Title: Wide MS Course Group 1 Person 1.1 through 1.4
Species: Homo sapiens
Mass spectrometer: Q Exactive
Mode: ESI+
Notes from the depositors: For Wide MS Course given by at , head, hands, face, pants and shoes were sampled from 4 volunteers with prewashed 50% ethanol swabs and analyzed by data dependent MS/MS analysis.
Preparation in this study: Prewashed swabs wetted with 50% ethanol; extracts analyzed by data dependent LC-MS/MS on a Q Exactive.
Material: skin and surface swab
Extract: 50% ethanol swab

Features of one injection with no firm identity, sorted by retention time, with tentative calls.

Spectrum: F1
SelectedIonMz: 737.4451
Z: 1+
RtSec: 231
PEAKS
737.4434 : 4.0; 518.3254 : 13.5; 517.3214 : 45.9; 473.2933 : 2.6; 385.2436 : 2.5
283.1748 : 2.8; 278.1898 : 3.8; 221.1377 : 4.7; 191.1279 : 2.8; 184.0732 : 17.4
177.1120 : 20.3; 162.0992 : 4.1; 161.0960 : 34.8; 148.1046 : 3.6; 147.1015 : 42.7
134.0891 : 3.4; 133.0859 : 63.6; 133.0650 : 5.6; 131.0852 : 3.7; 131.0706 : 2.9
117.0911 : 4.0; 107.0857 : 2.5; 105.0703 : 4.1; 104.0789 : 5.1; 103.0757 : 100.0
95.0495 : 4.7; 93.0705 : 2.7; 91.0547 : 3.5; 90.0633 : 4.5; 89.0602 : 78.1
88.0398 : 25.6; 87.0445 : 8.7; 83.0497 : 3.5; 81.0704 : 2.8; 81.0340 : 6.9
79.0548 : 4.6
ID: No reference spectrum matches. Formula: undetermined. Low-mass fragments fit 103.0757 C5H11O2+, 89.0602 C4H9O2+, 88.0398 C3H6NO2+, 87.0445 C4H7O2+, 81.0340 C5H5O+. Possible markers: 89.0602 (polyethylene glycol unit).

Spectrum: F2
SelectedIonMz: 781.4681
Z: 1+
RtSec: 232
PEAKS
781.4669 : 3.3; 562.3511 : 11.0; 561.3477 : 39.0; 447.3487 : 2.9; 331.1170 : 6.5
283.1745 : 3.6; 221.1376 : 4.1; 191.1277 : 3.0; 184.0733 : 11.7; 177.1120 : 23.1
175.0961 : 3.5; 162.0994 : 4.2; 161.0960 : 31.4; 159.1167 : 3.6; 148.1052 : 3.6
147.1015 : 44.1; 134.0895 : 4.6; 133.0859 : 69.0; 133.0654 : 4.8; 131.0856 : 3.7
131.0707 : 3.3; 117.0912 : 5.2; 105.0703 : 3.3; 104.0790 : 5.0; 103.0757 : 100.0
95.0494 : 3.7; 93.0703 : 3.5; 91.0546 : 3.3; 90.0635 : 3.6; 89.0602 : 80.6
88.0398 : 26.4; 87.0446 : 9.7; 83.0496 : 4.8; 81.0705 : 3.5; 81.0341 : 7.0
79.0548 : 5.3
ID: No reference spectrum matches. Formula: undetermined. Low-mass fragments fit 117.0912 C6H13O2+, 103.0757 C5H11O2+, 89.0602 C4H9O2+, 88.0398 C3H6NO2+, 87.0446 C4H7O2+, 81.0341 C5H5O+, 79.0548 C6H7+. Possible markers: 89.0602 (polyethylene glycol unit).

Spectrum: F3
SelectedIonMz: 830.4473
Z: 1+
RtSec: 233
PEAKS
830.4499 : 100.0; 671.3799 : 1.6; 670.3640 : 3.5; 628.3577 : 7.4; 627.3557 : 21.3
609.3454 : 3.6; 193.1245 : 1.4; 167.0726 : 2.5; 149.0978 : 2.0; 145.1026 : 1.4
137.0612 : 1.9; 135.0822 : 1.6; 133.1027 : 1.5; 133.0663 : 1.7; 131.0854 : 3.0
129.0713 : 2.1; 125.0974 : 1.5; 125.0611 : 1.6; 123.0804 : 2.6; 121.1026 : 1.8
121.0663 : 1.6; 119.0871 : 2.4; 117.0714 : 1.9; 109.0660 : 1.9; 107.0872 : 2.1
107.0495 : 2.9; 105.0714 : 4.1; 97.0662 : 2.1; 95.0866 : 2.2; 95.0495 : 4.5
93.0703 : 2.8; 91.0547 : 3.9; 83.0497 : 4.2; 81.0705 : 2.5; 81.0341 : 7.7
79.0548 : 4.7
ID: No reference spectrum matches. Formula: undetermined. Low-mass fragments fit 131.0854 C10H11+, 107.0495 C7H7O+, 95.0495 C6H7O+, 93.0703 C7H9+, 91.0547 C7H7+, 83.0497 C5H7O+, 81.0705 C6H9+, 81.0341 C5H5O+, 79.0548 C6H7+. Possible markers: 91.0547 (benzyl or tropylium).

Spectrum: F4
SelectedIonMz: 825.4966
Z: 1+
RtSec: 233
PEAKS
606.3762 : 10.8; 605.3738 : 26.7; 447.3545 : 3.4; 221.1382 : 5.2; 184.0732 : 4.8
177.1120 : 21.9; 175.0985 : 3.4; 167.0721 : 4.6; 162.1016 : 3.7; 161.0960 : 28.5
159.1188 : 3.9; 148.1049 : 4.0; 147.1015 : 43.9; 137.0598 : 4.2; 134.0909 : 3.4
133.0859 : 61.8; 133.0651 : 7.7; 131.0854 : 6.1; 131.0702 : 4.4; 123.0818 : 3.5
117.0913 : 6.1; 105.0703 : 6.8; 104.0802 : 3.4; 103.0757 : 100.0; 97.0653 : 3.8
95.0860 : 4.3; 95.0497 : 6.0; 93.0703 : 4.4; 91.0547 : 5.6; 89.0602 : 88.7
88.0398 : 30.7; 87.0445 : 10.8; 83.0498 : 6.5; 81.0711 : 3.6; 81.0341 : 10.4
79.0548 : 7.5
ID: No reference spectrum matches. Formula: undetermined. Low-mass fragments fit 131.0854 C10H11+, 117.0913 C6H13O2+, 105.0703 C8H9+, 103.0757 C5H11O2+, 95.0497 C6H7O+, 91.0547 C7H7+, 89.0602 C4H9O2+, 88.0398 C3H6NO2+, 87.0445 C4H7O2+, 83.0498 C5H7O+, 81.0341 C5H5O+, 79.0548 C6H7+. Possible markers: 89.0602 (polyethylene glycol unit).

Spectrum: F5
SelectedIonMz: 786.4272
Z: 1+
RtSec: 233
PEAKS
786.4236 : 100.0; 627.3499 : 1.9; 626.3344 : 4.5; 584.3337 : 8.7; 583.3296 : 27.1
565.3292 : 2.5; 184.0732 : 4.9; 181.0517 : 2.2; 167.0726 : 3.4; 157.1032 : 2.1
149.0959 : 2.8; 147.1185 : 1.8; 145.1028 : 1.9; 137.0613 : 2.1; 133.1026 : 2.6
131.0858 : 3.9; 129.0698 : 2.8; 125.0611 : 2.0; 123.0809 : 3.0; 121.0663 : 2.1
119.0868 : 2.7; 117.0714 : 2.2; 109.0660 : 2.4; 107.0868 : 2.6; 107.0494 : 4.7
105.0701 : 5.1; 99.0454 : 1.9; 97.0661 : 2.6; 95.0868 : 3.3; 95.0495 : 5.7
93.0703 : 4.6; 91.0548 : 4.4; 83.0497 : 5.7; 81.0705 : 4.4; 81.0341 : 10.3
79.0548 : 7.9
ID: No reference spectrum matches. Formula: undetermined. Low-mass fragments fit 131.0858 C10H11+, 129.0698 C10H9+, 107.0494 C7H7O+, 105.0701 C8H9+, 95.0495 C6H7O+, 93.0703 C7H9+, 91.0548 C7H7+, 83.0497 C5H7O+, 81.0705 C6H9+, 81.0341 C5H5O+, 79.0548 C6H7+. Possible markers: 91.0548 (benzyl or tropylium).

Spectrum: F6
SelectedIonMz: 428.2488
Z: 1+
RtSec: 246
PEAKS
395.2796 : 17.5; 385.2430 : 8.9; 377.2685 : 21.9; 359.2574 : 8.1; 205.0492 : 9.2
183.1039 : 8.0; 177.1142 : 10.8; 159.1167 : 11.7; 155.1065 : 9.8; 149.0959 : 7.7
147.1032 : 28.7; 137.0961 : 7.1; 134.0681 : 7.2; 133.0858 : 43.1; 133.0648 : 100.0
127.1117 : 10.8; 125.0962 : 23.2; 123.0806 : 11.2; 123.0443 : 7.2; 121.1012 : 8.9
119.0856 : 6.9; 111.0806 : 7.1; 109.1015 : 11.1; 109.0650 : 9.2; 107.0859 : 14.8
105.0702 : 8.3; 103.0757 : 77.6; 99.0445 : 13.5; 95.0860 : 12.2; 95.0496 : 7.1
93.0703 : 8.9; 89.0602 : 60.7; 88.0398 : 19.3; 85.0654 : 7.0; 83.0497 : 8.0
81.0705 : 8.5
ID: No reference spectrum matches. Ranked ion formulas (unconfirmed): C18H38NO10+ (85% of fragment height). If C18H38NO10+: fragments: 385.2430 C17H37O9+, 205.0492 C11H9O4+, 159.1167 C12H15+, 155.1065 C9H15O2+, 149.0959 C10H13O+, 137.0961 C9H13O+, 133.0858 C6H13O3+, 133.0648 C9H9O+, 127.1117 C8H15O+, 123.0443 C7H7O2+, 121.1012 C9H13+, 119.0856 C9H11+, 111.0806 C7H11O+, 109.1015 C8H13+, 109.0650 C7H9O+, 107.0859 C8H11+, 105.0702 C8H9+, 103.0757 C5H11O2+, 99.0445 C5H7O2+, 95.0860 C7H11+, 95.0496 C6H7O+, 93.0703 C7H9+, 89.0602 C4H9O2+, 85.0654 C5H9O+, 83.0497 C5H7O+, 81.0705 C6H9+.

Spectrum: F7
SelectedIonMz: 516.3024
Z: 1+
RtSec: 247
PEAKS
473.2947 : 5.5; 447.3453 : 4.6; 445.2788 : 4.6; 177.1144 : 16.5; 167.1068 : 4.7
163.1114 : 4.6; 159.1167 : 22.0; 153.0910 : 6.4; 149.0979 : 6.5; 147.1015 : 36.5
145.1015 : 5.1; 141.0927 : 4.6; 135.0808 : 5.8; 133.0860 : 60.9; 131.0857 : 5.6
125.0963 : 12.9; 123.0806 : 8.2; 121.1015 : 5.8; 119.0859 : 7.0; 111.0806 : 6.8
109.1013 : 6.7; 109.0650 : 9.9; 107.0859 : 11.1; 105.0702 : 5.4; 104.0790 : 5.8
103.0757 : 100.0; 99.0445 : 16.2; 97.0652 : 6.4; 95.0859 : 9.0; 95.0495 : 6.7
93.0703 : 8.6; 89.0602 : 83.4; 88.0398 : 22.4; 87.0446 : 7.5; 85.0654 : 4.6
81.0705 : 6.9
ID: Best ion formula, uncertain: C22H46NO12+. The call may need more than this one scan. Estimated probability 0.59.
Assigned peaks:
  473.2947 = C21H45O11+
  177.1144 = C11H15NO+•
  167.1068 = C10H15O2+
  163.1114 = C11H15O+
  159.1167 = C12H15+
  153.0910 = C9H13O2+
  147.1015 = C7H15O3+
  145.1015 = C11H13+
  133.0860 = C6H13O3+
  131.0857 = C10H11+
  121.1015 = C9H13+
  119.0859 = C9H11+
  111.0806 = C7H11O+
  109.1013 = C8H13+
  109.0650 = C7H9O+
  107.0859 = C8H11+
  105.0702 = C8H9+
  103.0757 = C5H11O2+
  99.0445 = C5H7O2+
  97.0652 = C6H9O+
  95.0859 = C7H11+
  95.0495 = C6H7O+
  93.0703 = C7H9+
  89.0602 = C4H9O2+
  87.0446 = C4H7O2+
  85.0654 = C5H9O+
  81.0705 = C6H9+

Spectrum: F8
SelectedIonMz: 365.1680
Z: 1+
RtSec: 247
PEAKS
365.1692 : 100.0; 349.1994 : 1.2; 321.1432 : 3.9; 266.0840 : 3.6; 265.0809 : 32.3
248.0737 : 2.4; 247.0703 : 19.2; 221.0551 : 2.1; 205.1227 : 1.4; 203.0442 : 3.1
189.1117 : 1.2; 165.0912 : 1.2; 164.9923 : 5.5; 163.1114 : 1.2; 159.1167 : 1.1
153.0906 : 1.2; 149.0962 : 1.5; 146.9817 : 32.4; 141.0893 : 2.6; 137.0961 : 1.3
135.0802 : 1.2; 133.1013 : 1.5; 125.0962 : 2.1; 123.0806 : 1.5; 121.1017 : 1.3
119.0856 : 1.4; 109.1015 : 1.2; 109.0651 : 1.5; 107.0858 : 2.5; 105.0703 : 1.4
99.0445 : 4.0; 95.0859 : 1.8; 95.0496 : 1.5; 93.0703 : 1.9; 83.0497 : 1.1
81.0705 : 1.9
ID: [M+Na]+ of C14H31O7P; best candidate, uncertain: bis(2-butoxyethyl) 2-hydroxyethyl phosphate, CCCCOCCOP(=O)(OCCO)OCCOCCCC. Likely class: Organic phosphoric acids and derivatives. Another ion of the same compound would help confirm this. Estimated probability 0.50.
Assigned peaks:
  365.1692 = C14H31NaO7P+ precursor
  321.1432 = C12H27NaO6P+
  265.0809 = C8H19NaO6P+
  247.0703 = C8H17NaO5P+
  221.0551 = C6H15NaO5P+
  205.1227 = C13H17O2+
  203.0442 = C6H13NaO4P+
  164.9923 = C2H7NaO5P+
  149.0962 = C10H13O+
  146.9817 = C2H5NaO4P+
  141.0893 = C6H14NaO2+
  133.1013 = C10H13+
  119.0856 = C9H11+
  109.0651 = C7H9O+
  107.0858 = C8H11+
  105.0703 = C8H9+
  99.0445 = C5H7O2+
  95.0859 = C7H11+
  95.0496 = C6H7O+
  93.0703 = C7H9+
  81.0705 = C6H9+

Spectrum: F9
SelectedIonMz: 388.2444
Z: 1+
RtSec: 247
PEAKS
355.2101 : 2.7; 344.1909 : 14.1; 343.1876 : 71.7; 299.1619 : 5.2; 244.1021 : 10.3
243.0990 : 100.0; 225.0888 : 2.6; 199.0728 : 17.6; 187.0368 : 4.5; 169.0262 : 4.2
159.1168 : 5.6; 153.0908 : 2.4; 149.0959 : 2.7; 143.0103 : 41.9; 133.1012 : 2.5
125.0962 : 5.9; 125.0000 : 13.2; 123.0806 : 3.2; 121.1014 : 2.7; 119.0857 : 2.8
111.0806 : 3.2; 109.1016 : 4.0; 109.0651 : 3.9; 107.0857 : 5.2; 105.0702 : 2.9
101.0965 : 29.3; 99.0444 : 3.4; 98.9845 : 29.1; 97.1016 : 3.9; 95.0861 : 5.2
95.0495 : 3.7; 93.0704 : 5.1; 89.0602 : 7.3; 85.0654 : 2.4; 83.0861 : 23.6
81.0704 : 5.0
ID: C16H39NO7P+; most likely C16H35O7P as [M+NH4]+. No structure assigned. Estimated probability 0.76.
Assigned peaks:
  343.1876 = C14H32O7P+
  299.1619 = C12H28O6P+
  243.0990 = C8H20O6P+
  199.0728 = C6H16O5P+
  187.0368 = C4H12O6P+
  169.0262 = C4H10O5P+
  159.1168 = C12H15+
  143.0103 = C2H8O5P+
  125.0000 = C2H6O4P+
  107.0857 = C8H11+
  101.0965 = C6H13O+
  98.9845 = H4O4P+
  95.0861 = C7H11+
  93.0704 = C7H9+
  89.0602 = C4H9O2+
  83.0861 = C6H11+
  81.0704 = C6H9+

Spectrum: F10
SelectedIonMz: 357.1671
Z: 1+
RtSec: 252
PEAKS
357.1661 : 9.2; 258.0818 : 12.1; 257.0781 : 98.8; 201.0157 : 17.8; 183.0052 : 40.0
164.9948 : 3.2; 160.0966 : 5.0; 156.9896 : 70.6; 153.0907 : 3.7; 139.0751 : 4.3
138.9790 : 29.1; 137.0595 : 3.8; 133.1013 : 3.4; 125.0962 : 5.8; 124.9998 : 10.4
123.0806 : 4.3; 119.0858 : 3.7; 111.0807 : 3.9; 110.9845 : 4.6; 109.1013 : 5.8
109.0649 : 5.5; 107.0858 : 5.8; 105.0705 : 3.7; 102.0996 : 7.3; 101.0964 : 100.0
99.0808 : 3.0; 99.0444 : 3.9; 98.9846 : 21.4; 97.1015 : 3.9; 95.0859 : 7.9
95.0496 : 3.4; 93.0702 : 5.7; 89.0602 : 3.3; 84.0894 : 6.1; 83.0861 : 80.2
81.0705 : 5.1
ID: C14H30O8P+; most likely C14H29O8P as [M+H]+. No structure assigned. Estimated probability 0.82.
Assigned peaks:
  357.1661 = C14H30O8P+ precursor
  257.0781 = C8H18O7P+
  201.0157 = C4H10O7P+
  183.0052 = C4H8O6P+
  156.9896 = C2H6O6P+
  139.0751 = C8H11O2+
  138.9790 = C2H4O5P+
  124.9998 = C2H6O4P+
  110.9845 = CH4O4P+
  109.1013 = C8H13+
  109.0649 = C7H9O+
  107.0858 = C8H11+
  101.0964 = C6H13O+
  98.9846 = H4O4P+
  95.0859 = C7H11+
  93.0702 = C7H9+
  83.0861 = C6H11+
  81.0705 = C6H9+

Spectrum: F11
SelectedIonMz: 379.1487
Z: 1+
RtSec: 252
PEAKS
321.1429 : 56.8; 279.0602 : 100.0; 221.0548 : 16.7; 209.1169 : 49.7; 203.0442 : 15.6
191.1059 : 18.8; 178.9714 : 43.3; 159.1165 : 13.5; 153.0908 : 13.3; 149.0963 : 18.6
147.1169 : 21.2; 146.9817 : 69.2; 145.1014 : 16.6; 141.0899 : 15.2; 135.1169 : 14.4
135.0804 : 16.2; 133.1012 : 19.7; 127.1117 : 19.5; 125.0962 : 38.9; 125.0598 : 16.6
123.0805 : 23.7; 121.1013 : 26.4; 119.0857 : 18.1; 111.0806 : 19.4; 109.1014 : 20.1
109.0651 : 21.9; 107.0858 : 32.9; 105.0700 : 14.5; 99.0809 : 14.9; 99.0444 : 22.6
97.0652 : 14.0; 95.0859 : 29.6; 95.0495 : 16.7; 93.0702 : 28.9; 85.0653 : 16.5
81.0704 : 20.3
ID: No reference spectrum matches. Formula: undetermined. Low-mass fragments fit 159.1165 C12H15+, 149.0963 C10H13O+, 147.1169 C11H15+, 145.1014 C11H13+, 135.1169 C10H15+, 133.1012 C10H13+, 125.0598 C7H9O2+, 121.1013 C9H13+, 119.0857 C9H11+, 111.0806 C7H11O+, 109.1014 C8H13+, 109.0651 C7H9O+, 107.0858 C8H11+, 105.0700 C8H9+, 99.0809 C6H11O+, 99.0444 C5H7O2+, 97.0652 C6H9O+, 95.0859 C7H11+, 95.0495 C6H7O+, 93.0702 C7H9+, 85.0653 C5H9O+, 81.0704 C6H9+.

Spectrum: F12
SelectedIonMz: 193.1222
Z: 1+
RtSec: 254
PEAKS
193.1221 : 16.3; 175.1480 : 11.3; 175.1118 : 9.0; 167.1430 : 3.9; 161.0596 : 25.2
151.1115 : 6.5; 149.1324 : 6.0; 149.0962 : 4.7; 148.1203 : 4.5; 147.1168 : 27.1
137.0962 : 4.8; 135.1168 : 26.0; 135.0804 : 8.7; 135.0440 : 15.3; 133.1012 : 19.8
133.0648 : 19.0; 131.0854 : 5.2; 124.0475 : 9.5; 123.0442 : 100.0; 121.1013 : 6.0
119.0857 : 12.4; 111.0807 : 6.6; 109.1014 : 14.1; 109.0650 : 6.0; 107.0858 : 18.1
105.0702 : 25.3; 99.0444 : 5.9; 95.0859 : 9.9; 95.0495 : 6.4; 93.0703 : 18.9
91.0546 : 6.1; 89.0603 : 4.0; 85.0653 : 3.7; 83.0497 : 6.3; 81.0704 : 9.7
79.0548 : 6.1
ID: C12H17O2+; most likely C12H16O2 as [M+H]+. No structure assigned. Estimated probability 0.74.
Assigned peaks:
  193.1221 = C12H17O2+ precursor
  175.1118 = C12H15O+
  151.1115 = C10H15O+
  149.1324 = C11H17+
  149.0962 = C10H13O+
  147.1168 = C11H15+
  137.0962 = C9H13O+
  135.1168 = C10H15+
  135.0440 = C8H7O2+
  133.1012 = C10H13+
  133.0648 = C9H9O+
  131.0854 = C10H11+
  123.0442 = C7H7O2+
  121.1013 = C9H13+
  119.0857 = C9H11+
  111.0807 = C7H11O+
  109.1014 = C8H13+
  109.0650 = C7H9O+
  107.0858 = C8H11+
  105.0702 = C8H9+
  99.0444 = C5H7O2+
  95.0859 = C7H11+
  95.0495 = C6H7O+
  93.0703 = C7H9+
  91.0546 = C7H7+
  83.0497 = C5H7O+
  81.0704 = C6H9+
  79.0548 = C6H7+

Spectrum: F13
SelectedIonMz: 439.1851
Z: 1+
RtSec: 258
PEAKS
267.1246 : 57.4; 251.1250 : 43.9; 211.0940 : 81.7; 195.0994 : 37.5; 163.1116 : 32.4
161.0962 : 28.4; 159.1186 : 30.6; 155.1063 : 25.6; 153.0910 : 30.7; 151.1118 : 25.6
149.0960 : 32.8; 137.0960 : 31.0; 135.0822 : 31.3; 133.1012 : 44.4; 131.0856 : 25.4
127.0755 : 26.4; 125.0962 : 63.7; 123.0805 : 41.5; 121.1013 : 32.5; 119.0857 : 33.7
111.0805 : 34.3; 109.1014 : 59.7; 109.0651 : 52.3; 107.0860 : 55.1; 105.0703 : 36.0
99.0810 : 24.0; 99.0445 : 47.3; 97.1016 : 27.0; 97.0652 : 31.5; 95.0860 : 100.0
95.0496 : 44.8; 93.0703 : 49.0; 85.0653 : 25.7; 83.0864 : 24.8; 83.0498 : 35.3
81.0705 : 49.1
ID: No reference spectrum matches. Formula: undetermined. Low-mass fragments fit 133.1012 C10H13+, 131.0856 C10H11+, 127.0755 C7H11O2+, 121.1013 C9H13+, 119.0857 C9H11+, 111.0805 C7H11O+, 109.1014 C8H13+, 109.0651 C7H9O+, 107.0860 C8H11+, 105.0703 C8H9+, 99.0810 C6H11O+, 99.0445 C5H7O2+, 97.1016 C7H13+, 97.0652 C6H9O+, 95.0860 C7H11+, 95.0496 C6H7O+, 93.0703 C7H9+, 85.0653 C5H9O+, 83.0864 C6H11+, 83.0498 C5H7O+, 81.0705 C6H9+.

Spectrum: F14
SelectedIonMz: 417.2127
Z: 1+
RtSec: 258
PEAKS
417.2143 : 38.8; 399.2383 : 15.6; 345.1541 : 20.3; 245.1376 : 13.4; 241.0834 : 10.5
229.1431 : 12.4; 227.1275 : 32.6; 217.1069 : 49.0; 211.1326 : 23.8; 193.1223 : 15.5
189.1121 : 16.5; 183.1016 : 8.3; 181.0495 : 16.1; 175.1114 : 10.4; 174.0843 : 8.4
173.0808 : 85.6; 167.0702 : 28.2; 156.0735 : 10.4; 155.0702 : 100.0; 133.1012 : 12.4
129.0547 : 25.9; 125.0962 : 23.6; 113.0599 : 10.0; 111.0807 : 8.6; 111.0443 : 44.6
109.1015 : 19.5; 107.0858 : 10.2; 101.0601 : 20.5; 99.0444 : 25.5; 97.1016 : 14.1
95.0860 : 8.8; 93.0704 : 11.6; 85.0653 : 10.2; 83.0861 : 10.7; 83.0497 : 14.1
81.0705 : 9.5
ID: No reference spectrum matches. Ranked ion formulas (unconfirmed): C20H33O9+ (96% of fragment height). Low-mass fragments fit 133.1012 C10H13+, 129.0547 C6H9O3+, 113.0599 C6H9O2+, 111.0807 C7H11O+, 111.0443 C6H7O2+, 109.1015 C8H13+, 107.0858 C8H11+, 101.0601 C5H9O2+, 99.0444 C5H7O2+, 97.1016 C7H13+, 95.0860 C7H11+, 93.0704 C7H9+, 85.0653 C5H9O+, 83.0861 C6H11+, 83.0497 C5H7O+, 81.0705 C6H9+.

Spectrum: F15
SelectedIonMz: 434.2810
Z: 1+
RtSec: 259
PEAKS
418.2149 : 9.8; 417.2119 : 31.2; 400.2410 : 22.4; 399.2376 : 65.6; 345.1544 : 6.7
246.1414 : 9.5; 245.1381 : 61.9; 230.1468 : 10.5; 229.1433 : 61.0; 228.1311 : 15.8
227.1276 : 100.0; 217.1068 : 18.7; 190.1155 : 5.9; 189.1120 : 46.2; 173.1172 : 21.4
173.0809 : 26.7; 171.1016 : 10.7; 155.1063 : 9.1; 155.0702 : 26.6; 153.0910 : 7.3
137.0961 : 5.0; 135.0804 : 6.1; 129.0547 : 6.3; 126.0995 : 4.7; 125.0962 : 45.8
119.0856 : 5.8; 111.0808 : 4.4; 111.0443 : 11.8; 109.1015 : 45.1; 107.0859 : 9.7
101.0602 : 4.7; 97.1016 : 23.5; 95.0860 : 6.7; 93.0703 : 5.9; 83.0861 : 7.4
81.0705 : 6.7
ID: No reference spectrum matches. Formula: undetermined. Low-mass fragments fit 129.0547 C6H9O3+, 119.0856 C9H11+, 111.0443 C6H7O2+, 109.1015 C8H13+, 107.0859 C8H11+, 97.1016 C7H13+, 95.0860 C7H11+, 93.0703 C7H9+, 83.0861 C6H11+, 81.0705 C6H9+.

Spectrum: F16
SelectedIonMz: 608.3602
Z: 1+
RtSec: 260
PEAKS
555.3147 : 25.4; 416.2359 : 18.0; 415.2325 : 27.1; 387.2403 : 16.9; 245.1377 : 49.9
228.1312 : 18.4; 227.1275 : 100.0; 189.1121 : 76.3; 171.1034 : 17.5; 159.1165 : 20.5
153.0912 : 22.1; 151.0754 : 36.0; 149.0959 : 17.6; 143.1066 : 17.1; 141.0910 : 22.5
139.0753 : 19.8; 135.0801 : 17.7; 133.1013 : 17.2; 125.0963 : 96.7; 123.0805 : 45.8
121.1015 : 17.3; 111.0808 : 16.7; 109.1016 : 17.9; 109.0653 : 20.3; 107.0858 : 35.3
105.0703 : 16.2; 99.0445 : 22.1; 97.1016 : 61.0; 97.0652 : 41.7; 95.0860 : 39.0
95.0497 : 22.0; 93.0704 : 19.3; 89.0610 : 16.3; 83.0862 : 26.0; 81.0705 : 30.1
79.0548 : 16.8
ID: Best ion formula, uncertain: C29H54NO12+.
Assigned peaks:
  555.3147 = C29H47O10+
  415.2325 = C21H35O8+
  245.1377 = C12H21O5+
  227.1275 = C12H19O4+
  189.1121 = C9H17O4+
  171.1034 = C12H13N+•
  159.1165 = C12H15+
  153.0912 = C9H13O2+
  151.0754 = C9H11O2+
  149.0959 = C10H13O+
  143.1066 = C8H15O2+
  141.0910 = C8H13O2+
  139.0753 = C8H11O2+
  133.1013 = C10H13+
  121.1015 = C9H13+
  111.0808 = C7H11O+
  109.1016 = C8H13+
  109.0653 = C7H9O+
  107.0858 = C8H11+
  105.0703 = C8H9+
  99.0445 = C5H7O2+
  97.1016 = C7H13+
  97.0652 = C6H9O+
  95.0860 = C7H11+
  95.0497 = C6H7O+
  93.0704 = C7H9+
  83.0862 = C6H11+
  81.0705 = C6H9+
  79.0548 = C6H7+
